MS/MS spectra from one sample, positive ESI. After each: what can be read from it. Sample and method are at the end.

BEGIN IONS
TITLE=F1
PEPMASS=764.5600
87.044 274 C4H7O2+
99.080 291 C6H11O+
108.085 278
115.074 324 C6H11O2+
117.091 999 C6H13O2+
118.095 77
137.106 332
157.120 274
166.130 204
175.133 911 C9H19O3+
195.148 155
204.155 357
215.159 83
224.172 86
231.160 85 C12H23O4+
233.174 817 C12H25O4+
234.181 71
262.196 430
273.204 107
291.215 317
337.105 70
349.258 85
465.347 85 C28H50O3P+
750.595 142
761.558 79
761.614 113
762.478 68
762.540 104
END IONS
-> Tentatively the lipid PC 36:4 (C44H80NO8P, [M+H-H2O]+). This scan alone may not settle the call. Observed at 8.6 min.

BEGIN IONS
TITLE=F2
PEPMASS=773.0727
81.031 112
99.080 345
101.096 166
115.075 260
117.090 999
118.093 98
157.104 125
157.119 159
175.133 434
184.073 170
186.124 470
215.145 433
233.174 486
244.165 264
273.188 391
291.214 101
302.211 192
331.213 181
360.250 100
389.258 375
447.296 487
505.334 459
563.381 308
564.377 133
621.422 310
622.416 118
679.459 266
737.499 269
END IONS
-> Fragments with one fitting formula: 115.075 C6H11O2+, 99.080 C6H11O+. Observed at 8.6 min.

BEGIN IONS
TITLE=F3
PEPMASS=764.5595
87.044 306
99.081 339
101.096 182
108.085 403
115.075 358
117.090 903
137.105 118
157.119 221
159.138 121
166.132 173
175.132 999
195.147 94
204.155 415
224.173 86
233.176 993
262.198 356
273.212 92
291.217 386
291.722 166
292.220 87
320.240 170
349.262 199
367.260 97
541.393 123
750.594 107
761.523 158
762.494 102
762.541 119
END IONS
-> Best ion formula, uncertain: C44H79NO7P+. This scan alone may not settle the call. Observed at 8.6 min.

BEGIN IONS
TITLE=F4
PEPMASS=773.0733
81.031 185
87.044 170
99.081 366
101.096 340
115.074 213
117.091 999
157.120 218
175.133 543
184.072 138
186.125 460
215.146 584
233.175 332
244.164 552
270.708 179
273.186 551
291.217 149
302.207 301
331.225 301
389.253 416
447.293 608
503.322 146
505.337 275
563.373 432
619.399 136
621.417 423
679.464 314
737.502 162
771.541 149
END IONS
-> Fragments with one fitting formula: 117.091 C6H13O2+, 101.096 C6H13O+, 99.081 C6H11O+, 87.044 C4H7O2+. Observed at 8.6 min.

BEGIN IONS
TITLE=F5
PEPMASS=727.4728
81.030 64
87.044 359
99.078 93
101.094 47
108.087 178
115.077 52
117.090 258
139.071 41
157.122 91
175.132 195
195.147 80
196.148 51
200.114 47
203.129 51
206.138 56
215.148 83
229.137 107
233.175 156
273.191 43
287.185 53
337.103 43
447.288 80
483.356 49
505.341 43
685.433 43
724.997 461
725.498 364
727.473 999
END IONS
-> Fragments with one fitting formula: 157.122 C9H17O2+, 87.044 C4H7O2+. Observed at 8.6 min.

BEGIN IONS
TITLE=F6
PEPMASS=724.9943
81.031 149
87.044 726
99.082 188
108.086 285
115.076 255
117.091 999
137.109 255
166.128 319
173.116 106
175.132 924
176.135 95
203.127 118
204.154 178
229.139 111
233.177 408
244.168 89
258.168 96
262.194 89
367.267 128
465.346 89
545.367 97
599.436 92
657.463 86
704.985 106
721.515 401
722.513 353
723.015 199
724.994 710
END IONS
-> Losses from the precursor: HF to 704.985. Fragments with one fitting formula: 115.076 C6H11O2+, 87.044 C4H7O2+. Observed at 8.6 min.

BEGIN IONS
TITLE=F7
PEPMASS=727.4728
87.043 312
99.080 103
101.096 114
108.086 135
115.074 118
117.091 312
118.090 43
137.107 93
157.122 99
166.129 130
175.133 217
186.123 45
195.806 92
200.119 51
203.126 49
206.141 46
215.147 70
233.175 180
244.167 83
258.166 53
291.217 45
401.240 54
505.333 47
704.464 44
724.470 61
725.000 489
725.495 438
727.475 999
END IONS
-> Fragments with one fitting formula: 157.122 C9H17O2+, 137.107 C8H13N2+, 87.043 C4H7O2+. Observed at 8.6 min.

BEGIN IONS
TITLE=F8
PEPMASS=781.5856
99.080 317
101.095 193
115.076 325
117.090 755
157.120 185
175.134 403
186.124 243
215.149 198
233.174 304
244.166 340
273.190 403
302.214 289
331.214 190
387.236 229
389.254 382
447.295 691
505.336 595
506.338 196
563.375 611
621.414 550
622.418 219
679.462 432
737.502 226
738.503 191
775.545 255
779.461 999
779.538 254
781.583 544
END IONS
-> Best ion formula, uncertain: C44H82N2O7P+. This ion alone may not settle the call. Observed at 8.6 min.

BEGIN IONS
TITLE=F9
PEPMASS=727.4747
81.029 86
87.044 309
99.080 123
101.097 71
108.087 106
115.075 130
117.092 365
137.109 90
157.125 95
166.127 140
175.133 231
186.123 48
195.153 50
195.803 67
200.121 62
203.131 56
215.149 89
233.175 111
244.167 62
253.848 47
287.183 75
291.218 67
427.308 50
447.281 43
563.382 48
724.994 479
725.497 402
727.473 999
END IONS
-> Fragments with one fitting formula: 117.092 C6H13O2+, 115.075 C6H11O2+, 87.044 C4H7O2+. Observed at 8.6 min.

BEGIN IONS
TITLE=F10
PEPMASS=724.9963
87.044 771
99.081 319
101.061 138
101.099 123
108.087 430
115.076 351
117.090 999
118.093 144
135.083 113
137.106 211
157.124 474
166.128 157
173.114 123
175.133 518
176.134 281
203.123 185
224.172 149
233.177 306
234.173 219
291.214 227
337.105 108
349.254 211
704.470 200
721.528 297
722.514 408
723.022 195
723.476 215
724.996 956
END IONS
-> Fragments with one fitting formula: 115.076 C6H11O2+, 87.044 C4H7O2+. Observed at 8.6 min.

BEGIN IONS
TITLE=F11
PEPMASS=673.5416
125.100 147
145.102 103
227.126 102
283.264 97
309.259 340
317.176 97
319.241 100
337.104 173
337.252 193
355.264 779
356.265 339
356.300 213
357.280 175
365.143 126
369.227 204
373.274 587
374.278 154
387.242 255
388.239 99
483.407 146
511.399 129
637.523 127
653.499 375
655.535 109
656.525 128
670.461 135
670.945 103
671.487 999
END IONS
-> Best ion formula, uncertain: C42H73O6+. Observed at 8.6 min.

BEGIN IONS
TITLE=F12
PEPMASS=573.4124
81.067 38
99.046 34
111.081 45
113.063 32
143.081 36
143.107 31 C8H15O2+
165.094 31
175.149 31 C13H19+
207.105 32
211.077 35
227.128 48 C12H19O4+
235.181 39
262.253 33
279.239 53
291.173 32
295.231 39
317.172 676 C17H26NaO4+
318.179 145 C17H27NaO4+•
337.102 82
475.402 34
527.329 50
537.425 31
540.443 37
552.542 60
570.418 64
571.402 72
571.459 164
573.411 999 precursor
END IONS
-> Best ion formula, uncertain: C33H58NaO6+. Observed at 8.6 min.

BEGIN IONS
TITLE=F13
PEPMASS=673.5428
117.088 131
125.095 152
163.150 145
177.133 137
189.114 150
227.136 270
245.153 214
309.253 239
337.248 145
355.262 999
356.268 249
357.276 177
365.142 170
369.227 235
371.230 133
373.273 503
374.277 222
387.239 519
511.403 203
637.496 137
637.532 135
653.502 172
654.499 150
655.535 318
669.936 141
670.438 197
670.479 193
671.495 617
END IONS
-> Tentatively CCCCCCCCC=CCCCCCCCC(=O)OC1CCC2(C)C(C1)CC(O)C1C2CC(O)C2(C)C(C(C)CCC(=O)O)CCC12 or a related isomer (C42H72O6, [M+H]+). Observed at 8.6 min.

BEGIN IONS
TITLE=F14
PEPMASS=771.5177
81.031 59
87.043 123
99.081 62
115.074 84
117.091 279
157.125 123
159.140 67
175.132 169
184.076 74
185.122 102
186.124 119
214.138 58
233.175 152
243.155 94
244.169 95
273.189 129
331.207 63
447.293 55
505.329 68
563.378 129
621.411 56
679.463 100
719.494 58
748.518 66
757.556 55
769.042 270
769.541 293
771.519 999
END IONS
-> Best ion formula, uncertain: C42H76O10P+. The call may need more than this one scan. Observed at 8.7 min.

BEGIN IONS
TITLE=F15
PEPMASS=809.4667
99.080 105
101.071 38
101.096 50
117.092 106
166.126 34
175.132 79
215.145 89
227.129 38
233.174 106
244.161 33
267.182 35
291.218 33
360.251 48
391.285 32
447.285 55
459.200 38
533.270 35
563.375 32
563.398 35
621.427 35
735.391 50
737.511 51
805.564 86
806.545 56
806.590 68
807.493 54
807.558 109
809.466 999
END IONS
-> Best ion formula, uncertain: C43H69O14+. This scan alone may not settle the call. Observed at 8.7 min.

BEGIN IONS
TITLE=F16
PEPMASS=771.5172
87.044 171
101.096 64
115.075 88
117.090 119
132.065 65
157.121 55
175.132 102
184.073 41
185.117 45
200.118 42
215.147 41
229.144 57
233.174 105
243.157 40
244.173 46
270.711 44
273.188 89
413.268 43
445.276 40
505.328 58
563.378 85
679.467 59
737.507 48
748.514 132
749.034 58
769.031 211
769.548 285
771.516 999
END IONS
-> Fragments with one fitting formula: 132.065 C5H10NO3+, 115.075 C6H11O2+, 87.044 C4H7O2+. Observed at 8.7 min.

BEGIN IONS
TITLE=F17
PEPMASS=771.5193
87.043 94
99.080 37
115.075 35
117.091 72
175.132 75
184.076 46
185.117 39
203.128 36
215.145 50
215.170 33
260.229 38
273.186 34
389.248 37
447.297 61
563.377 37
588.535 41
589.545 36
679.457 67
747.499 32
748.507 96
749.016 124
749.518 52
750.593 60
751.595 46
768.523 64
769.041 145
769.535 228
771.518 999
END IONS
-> Fragments with one fitting formula: 117.091 C6H13O2+. Observed at 8.7 min.

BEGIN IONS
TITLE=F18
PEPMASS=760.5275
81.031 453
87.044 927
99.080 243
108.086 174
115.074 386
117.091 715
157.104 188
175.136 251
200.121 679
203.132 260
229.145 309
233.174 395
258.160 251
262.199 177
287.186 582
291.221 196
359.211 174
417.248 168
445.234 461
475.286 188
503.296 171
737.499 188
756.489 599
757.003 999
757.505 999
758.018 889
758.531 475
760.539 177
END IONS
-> Fragments with one fitting formula: 117.091 C6H13O2+, 99.080 C6H11O+, 87.044 C4H7O2+. Observed at 8.7 min.

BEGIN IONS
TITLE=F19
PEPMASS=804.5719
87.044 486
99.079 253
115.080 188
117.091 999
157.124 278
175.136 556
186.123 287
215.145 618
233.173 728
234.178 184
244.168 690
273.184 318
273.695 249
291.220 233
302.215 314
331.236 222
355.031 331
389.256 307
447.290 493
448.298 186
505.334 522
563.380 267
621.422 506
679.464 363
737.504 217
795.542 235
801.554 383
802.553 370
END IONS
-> Fragments with one fitting formula: 117.091 C6H13O2+, 87.044 C4H7O2+. Observed at 8.7 min.

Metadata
Organism: Homo sapiens
Mass spectrometer: maXis
Material: feces
Dataset: Danone fermentation study
MassIVE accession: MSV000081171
